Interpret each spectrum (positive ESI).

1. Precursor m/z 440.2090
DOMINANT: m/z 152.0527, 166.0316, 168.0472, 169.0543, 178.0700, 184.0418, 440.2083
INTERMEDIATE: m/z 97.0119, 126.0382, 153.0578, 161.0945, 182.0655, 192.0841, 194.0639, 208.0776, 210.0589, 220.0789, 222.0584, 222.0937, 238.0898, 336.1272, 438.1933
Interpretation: Formula candidates: C22H34NO6S+ (92% of fragment height). It comes off at 4.1 min.

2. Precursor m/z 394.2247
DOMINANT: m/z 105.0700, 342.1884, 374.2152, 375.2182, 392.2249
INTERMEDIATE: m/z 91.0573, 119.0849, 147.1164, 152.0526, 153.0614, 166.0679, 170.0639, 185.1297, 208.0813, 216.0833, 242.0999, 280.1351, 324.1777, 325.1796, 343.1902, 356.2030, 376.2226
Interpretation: Small ions: 147.1164 C11H15+, 119.0849 C9H11+, 105.0700 C8H9+. It comes off at 4.9 min.

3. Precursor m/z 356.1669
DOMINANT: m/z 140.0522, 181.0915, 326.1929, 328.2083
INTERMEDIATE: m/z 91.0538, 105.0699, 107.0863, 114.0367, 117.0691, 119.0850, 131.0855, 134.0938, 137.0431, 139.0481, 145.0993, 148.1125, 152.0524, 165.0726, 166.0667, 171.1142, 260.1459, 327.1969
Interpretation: Small ions: 148.1125 C10H14N+, 131.0855 C10H11+, 117.0691 C9H9+. It comes off at 4.9 min.

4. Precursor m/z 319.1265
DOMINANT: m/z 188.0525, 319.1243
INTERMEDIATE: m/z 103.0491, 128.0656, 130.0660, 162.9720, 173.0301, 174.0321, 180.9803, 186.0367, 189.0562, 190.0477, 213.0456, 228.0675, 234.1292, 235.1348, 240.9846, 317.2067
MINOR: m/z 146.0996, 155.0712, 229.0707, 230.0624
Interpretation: Formula candidates: C20H19N2S+ (60% of fragment height). Small ions: 130.0660 C9H8N+, 103.0491 C3H7N2O2+. It comes off at 5.9 min.

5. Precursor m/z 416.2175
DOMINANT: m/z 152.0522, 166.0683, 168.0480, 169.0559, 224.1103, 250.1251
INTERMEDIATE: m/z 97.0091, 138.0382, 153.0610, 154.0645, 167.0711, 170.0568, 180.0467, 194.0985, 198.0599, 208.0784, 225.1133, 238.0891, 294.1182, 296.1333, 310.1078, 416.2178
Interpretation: Not annotated. It comes off at 6.5 min.

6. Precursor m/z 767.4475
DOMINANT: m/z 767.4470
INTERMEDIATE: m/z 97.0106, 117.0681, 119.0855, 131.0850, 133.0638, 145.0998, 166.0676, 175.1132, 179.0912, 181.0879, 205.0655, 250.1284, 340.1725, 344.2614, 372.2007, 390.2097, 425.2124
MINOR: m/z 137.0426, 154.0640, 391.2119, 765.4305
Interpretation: Small ions: 131.0850 C10H11+, 119.0855 C9H11+. It comes off at 7.2 min.

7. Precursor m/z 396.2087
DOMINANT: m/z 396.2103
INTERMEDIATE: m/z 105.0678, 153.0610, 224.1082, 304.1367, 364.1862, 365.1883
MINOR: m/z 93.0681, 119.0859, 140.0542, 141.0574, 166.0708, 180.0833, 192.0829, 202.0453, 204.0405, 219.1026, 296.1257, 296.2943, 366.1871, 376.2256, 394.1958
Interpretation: Small ions: 119.0859 C9H11+. It comes off at 7.4 min.

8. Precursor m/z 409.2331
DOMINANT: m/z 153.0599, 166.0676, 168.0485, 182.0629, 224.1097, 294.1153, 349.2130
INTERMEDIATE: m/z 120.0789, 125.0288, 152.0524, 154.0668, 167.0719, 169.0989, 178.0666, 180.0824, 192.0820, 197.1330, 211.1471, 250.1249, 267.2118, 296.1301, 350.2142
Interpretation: Mass differences fit C2H4O2 to 349.2130. It comes off at 8.0 min.

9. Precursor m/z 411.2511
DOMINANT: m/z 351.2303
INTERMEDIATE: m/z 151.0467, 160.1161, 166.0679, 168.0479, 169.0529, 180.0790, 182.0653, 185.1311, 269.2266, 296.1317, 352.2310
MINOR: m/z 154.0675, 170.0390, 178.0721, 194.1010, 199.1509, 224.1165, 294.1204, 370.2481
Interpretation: Likely formula C24H36O4 ([M+Na]+, ion C24H36NaO4+). It comes off at 8.4 min.

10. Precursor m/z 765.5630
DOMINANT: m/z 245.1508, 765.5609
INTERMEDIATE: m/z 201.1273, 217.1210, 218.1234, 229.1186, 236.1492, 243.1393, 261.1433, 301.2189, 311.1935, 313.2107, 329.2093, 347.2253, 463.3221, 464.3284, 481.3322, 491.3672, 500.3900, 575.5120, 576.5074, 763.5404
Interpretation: No annotation. It comes off at 9.8 min.

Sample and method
Organism: Cyanobacteria
Instrument: maXis
Title: Cyanobacteria Plate 32 33 34
Accession: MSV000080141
